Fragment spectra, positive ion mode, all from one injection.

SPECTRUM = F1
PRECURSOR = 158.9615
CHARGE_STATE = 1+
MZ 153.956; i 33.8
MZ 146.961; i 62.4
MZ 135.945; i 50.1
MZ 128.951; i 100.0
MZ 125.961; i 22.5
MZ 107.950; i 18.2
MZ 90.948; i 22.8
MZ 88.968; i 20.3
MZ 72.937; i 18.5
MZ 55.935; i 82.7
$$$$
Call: Reads as inorganic or metal-containing ion. Retention 8.1 min.

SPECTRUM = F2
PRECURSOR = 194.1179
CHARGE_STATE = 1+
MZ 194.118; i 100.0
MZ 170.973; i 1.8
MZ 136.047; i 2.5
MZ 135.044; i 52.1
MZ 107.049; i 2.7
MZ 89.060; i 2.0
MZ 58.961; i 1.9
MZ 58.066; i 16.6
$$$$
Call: [M]+ of C11H16NO2; best candidate, uncertain: (4-carboxyphenyl)methyl-trimethylazanium, C[N+](C)(C)Cc1ccc(C(=O)O)cc1. Retention 8.2 min.
Candidates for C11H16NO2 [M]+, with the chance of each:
- (4-carboxyphenyl)methyl-trimethylazanium, C[N+](C)(C)Cc1ccc(C(=O)O)cc1 (0.57)
- (3-carboxyphenyl)methyl-trimethylazanium, C[N+](C)(C)Cc1cccc(C(=O)O)c1 (0.06)
- other (0.37)
Peak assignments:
- 194.118 = C11H16NO2+ precursor
- 135.044 = C8H7O2+ (loss of C3H9N)
- 107.049 = C7H7O+ (loss of C4H9NO)
- 58.066 = C3H8N+ (loss of C8H8O2)

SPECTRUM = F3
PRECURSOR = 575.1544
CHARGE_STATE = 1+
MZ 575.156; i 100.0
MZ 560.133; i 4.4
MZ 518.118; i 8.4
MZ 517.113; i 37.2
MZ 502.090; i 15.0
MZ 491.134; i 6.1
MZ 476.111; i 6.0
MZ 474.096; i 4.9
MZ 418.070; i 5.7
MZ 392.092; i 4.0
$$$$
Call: [M+H]+ of C31H26O11; a weak lead is Aurasperone F, COc1cc(OC)c2c(O)c3c(=O)cc(C)oc3c(-c3c(O)cc4cc5c(c(O)c4c3OC)C(=O)CC(C)(O)O5)c2c1 or something close to it. Class: Naphthopyrans. Retention 8.3 min.
Candidates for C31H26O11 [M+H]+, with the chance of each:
- Aurasperone F, COc1cc(OC)c2c(O)c3c(=O)cc(C)oc3c(-c3c(O)cc4cc5c(c(O)c4c3OC)C(=O)CC(C)(O)O5)c2c1 (0.18)
- COc1cc(OC)c2c(O)c3c(c(-c4c(O)cc5cc(O)c6c(=O)cc(C)oc6c5c4OC)c2c1)OC(C)(O)CC3=O (0.09)
- Nigerasperone C, COc1cc(OC)c2c(O)c3c(c(-c4c(OC)c5c(O)c6c(O)cc(C)oc6cc5cc4=O)c2c1)OC(C)(O)CC3=O (0.06)
- other (0.67)
Peak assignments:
- 575.156 = C31H27O11+ precursor
- 560.133 = C30H24O11+•
- 517.113 = C28H21O10+ (loss of C3H6O)
- 502.090 = C27H18O10+•
- 491.134 = C27H23O9+ (loss of C4H4O2)
- 476.111 = C26H20O9+•
- 474.096 = C26H18O9+•
- 418.070 = C23H14O8+•

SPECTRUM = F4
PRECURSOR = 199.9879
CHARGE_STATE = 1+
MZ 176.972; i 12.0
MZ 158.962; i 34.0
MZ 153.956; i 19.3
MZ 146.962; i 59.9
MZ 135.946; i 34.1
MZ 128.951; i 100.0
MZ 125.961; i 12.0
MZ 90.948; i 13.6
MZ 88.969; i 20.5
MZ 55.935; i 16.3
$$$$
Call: Reads as inorganic or metal-containing ion. Retention 8.6 min.

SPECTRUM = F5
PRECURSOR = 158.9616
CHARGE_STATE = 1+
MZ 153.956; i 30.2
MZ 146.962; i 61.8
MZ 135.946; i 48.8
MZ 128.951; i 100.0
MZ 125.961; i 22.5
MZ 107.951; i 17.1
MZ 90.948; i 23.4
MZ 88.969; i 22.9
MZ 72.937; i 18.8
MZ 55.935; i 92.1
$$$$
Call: Reads as inorganic or metal-containing ion. Retention 8.7 min.

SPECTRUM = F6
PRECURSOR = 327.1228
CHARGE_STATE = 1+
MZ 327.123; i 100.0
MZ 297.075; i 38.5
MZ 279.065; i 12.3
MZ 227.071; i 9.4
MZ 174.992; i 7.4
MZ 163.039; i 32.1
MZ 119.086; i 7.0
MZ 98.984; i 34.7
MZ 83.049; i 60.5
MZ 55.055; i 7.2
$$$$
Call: Likely formula C19H18O5 ([M+H]+, ion C19H19O5+). Retention 8.7 min.
Candidates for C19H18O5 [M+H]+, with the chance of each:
- Geiparvarin, CC(=CCOc1ccc2ccc(=O)oc2c1)C1=CC(=O)C(C)(C)O1 (0.43)
- CC(=CCOc1ccc2ccc(=O)oc2c1)CC1C=C(C)C(=O)O1 (0.07)
- CC(=CCOc1ccc2ccc(=O)oc2c1)C(=O)C#CC(C)(C)O (0.06)
- CC(C=CC1=CC(=O)C(C)(C)O1)Oc1ccc2ccc(=O)oc2c1 (0.06)
- other (0.38)
Peak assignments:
- 327.123 = C19H19O5+ precursor
- 297.075 = C17H13O5+ (loss of C2H6)
- 279.065 = C17H11O4+ (loss of C2H8O)
- 227.071 = C14H11O3+ (loss of C5H8O2)
- 163.039 = C9H7O3+ (loss of C10H12O2)
- 119.086 = C9H11+
- 83.049 = C5H7O+
- 55.055 = C4H7+

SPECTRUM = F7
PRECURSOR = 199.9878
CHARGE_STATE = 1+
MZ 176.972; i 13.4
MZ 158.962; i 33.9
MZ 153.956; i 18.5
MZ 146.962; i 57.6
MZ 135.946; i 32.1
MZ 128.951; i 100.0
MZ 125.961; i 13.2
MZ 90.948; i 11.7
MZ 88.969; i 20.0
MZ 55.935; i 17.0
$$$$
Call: Reads as inorganic or metal-containing ion. Retention 8.7 min.

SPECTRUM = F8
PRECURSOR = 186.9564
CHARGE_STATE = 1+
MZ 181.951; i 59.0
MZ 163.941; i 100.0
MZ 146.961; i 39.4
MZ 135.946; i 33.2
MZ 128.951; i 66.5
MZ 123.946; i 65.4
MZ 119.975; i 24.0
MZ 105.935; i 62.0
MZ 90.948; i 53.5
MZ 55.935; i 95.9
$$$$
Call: Reads as inorganic or metal-containing ion. Retention 8.7 min.

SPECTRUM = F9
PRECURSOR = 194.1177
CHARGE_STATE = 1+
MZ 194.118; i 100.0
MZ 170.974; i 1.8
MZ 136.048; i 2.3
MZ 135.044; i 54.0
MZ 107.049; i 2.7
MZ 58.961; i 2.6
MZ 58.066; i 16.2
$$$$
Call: [M]+ of C11H16NO2; best candidate, uncertain: (4-carboxyphenyl)methyl-trimethylazanium, C[N+](C)(C)Cc1ccc(C(=O)O)cc1. Retention 8.8 min.
Candidates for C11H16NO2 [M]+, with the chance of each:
- (4-carboxyphenyl)methyl-trimethylazanium, C[N+](C)(C)Cc1ccc(C(=O)O)cc1 (0.57)
- (3-carboxyphenyl)methyl-trimethylazanium, C[N+](C)(C)Cc1cccc(C(=O)O)c1 (0.06)
- other (0.37)
Peak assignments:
- 194.118 = C11H16NO2+ precursor
- 135.044 = C8H7O2+ (loss of C3H9N)
- 107.049 = C7H7O+ (loss of C4H9NO)
- 58.066 = C3H8N+ (loss of C8H8O2)

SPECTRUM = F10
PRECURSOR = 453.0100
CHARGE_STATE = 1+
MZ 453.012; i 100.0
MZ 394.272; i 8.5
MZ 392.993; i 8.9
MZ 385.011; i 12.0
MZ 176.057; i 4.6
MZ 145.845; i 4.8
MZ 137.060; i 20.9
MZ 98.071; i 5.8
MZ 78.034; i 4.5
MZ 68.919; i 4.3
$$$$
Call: Low-mass fragments fit 137.060 C8H9O2+, 98.071 C4H8N3+, 78.034 C5H4N+. Retention 8.8 min.

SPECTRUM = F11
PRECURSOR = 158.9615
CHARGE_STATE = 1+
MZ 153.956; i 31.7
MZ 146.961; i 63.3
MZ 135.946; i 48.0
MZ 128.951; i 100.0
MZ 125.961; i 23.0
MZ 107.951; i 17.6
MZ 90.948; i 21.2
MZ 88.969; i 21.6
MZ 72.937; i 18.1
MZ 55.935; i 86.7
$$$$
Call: Reads as inorganic or metal-containing ion. Retention 8.9 min.

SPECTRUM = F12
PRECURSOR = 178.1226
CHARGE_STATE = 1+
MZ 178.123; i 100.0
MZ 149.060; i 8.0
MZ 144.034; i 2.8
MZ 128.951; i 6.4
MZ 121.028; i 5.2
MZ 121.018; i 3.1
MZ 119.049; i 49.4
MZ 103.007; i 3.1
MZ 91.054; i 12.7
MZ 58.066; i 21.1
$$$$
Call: [M]+ of C11H16NO, probably trimethyl(phenacyl)azanium, C[N+](C)(C)CC(=O)c1ccccc1. This scan alone may not settle the call. Retention 9.1 min.
Candidates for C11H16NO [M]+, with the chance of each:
- trimethyl(phenacyl)azanium, C[N+](C)(C)CC(=O)c1ccccc1 (0.72)
- other (0.28)
Peak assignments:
- 178.123 = C11H16NO+ precursor
- 119.049 = C8H7O+ (loss of C3H9N)
- 91.054 = C7H7+ (loss of C4H9NO)
- 58.066 = C3H8N+ dimethyliminium

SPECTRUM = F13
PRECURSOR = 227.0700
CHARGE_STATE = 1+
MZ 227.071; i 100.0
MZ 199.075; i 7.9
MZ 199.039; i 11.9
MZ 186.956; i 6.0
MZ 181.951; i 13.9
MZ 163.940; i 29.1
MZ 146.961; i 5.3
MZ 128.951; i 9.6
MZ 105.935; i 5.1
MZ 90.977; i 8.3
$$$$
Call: Best ion formula, uncertain: C14H11O3+. Retention 9.2 min.

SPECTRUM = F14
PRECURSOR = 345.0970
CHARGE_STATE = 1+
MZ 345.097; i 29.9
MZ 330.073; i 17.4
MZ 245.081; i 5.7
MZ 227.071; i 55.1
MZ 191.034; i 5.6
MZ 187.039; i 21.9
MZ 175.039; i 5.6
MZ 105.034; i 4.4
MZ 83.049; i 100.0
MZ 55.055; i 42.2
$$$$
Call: [M+H]+ of C18H16O7; a weak lead is Pachypodol, COc1cc(O)c2c(=O)c(OC)c(-c3ccc(O)c(OC)c3)oc2c1 or something close to it. Class: Flavonoids. Retention 9.2 min.
Candidates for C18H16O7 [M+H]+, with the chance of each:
- Pachypodol, COc1cc(O)c2c(=O)c(OC)c(-c3ccc(O)c(OC)c3)oc2c1 (0.38)
- Ayanin, COc1cc(O)c2c(=O)c(OC)c(-c3ccc(OC)c(O)c3)oc2c1 (0.03)
- other (0.59)
Peak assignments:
- 345.097 = C18H17O7+ precursor
- 330.073 = C17H14O7+•
- 245.081 = C14H13O4+ (loss of C4H4O3)
- 227.071 = C14H11O3+ (loss of C4H6O4)
- 191.034 = C10H7O4+ (loss of C8H10O3)
- 187.039 = C11H7O3+ (loss of C7H10O4)
- 175.039 = C10H7O3+ (loss of C8H10O4)
- 105.034 = C7H5O+
- 83.049 = C5H7O+
- 55.055 = C4H7+

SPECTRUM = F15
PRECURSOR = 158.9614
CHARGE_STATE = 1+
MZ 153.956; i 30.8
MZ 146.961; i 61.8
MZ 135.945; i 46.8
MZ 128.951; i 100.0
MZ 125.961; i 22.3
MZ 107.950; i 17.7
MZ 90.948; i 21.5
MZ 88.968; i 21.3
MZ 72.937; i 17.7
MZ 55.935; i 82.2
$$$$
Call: Reads as inorganic or metal-containing ion. Retention 9.3 min.

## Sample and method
Instrument: Q-Exactive plus
Dose: concentration level 1
Material: NIH standard mixture
Run type: standard
Method: MS1 resolution 17K, TOP4
Data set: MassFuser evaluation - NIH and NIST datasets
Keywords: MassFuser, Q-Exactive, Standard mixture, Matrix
